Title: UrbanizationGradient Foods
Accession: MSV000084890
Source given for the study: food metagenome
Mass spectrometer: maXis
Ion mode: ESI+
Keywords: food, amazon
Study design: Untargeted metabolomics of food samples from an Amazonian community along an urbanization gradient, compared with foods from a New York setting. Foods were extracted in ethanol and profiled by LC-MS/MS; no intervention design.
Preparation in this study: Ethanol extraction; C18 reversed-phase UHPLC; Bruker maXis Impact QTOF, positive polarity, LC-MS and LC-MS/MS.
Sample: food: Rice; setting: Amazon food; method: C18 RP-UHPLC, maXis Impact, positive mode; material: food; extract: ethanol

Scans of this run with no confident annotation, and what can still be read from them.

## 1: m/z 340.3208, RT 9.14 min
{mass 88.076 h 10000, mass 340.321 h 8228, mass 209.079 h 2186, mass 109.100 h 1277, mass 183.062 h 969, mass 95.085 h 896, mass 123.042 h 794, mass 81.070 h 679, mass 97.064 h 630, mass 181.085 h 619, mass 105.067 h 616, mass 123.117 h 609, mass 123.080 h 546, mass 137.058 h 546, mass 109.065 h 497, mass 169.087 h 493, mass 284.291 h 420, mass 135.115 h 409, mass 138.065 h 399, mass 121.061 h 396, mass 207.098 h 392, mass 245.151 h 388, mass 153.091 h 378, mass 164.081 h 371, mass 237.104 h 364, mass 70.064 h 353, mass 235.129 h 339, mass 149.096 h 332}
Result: The ion is C21H42NO2+. This scan alone may not settle the call. Estimated probability 0.97.
Peaks: 81.070 C6H9+ | 88.076 C4H10NO+ | 95.085 C7H11+ | 97.064 C6H9O+ | 109.065 C7H9O+ | 123.117 C9H15+ | 340.321 precursor

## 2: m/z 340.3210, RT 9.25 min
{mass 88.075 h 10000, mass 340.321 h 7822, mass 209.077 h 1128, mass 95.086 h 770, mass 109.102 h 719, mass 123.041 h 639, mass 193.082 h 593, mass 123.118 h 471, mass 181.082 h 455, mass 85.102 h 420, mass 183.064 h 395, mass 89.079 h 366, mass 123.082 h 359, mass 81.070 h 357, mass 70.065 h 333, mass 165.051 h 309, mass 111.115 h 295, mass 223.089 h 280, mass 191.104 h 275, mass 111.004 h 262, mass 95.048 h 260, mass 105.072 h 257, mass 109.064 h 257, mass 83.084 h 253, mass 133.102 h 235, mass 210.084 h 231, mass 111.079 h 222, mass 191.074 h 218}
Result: The ion is C21H42NO2+. This scan alone may not settle the call. Estimated probability 0.97.
Peaks: 88.075 C4H10NO+ | 95.086 C7H11+ | 109.102 C8H13+ | 340.321 precursor

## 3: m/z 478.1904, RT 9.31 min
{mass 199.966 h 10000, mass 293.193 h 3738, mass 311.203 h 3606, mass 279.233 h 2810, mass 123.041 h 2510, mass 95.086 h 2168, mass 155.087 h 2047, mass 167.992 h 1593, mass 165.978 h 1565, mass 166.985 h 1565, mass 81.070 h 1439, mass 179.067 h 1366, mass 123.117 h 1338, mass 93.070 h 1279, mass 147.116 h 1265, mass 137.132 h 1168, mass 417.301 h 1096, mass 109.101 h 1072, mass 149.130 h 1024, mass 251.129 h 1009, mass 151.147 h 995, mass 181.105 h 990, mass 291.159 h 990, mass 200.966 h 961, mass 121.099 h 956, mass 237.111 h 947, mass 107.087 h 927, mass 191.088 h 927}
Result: Fragments with one fitting formula: 151.147 C11H19+, 137.132 C10H17+, 109.101 C8H13+, 95.086 C7H11+, 93.070 C7H9+, 81.070 C6H9+.

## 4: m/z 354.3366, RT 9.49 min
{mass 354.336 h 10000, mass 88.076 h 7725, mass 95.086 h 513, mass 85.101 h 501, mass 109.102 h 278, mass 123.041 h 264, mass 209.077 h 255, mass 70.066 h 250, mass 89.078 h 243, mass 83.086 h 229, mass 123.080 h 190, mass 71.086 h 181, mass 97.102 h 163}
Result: Ion C22H44NO2+, likely [M+H]+ of C22H43NO2; structure open. Estimated probability 0.90.
Ranked candidates for C22H43NO2 [M+H]+: 27% 1-morpholin-4-yloctadecan-1-one, CCCCCCCCCCCCCCCCCC(=O)N1CCOCC1 | 73% not listed
Peaks: 85.101 C6H13+ | 88.076 C4H10NO+ | 95.086 C7H11+ | 354.336 precursor

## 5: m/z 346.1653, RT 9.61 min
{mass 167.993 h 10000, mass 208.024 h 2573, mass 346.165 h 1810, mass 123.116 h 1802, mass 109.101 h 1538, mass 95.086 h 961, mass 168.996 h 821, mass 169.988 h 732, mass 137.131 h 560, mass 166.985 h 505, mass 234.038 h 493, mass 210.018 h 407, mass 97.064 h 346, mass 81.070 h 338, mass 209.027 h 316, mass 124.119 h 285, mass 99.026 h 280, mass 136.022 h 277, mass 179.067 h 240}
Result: Fragments with one fitting formula: 123.116 C9H15+, 109.101 C8H13+, 95.086 C7H11+.

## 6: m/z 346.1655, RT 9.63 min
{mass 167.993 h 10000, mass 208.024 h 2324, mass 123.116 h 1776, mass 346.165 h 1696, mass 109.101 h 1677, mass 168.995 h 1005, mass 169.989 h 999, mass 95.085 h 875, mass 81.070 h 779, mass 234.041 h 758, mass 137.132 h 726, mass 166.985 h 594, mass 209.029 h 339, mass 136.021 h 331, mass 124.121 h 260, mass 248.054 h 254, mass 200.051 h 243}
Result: Tentative composition C19H24NO5+. The call may need more than this one scan. Estimated probability 0.61.
Peaks: 81.070 C6H9+ | 95.085 C7H11+ | 109.101 C8H13+ | 123.116 C9H15+ | 137.132 C10H17+ | 208.024 C9H6NO5+ | 346.165 precursor

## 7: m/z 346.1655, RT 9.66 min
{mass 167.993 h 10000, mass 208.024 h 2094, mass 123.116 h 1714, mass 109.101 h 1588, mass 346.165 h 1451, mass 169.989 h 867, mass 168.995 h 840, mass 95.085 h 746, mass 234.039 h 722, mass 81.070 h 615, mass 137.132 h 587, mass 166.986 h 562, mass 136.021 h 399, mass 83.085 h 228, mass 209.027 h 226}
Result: Tentative composition C19H24NO5+. The call may need more than this one scan. Estimated probability 0.70.
Peaks: 81.070 C6H9+ | 95.085 C7H11+ | 109.101 C8H13+ | 123.116 C9H15+ | 137.132 C10H17+ | 208.024 C9H6NO5+ | 234.039 C11H8NO5+ | 346.165 precursor

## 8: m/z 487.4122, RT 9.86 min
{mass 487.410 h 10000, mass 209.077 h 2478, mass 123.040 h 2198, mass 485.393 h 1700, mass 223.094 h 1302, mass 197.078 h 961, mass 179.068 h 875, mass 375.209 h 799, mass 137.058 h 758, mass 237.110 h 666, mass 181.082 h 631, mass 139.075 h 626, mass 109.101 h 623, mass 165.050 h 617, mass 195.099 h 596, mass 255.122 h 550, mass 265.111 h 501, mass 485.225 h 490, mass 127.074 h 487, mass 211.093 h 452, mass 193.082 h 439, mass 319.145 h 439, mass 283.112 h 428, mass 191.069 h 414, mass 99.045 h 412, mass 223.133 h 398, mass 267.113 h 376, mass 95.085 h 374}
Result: Fragments with one fitting formula: 109.101 C8H13+, 99.045 C5H7O2+.
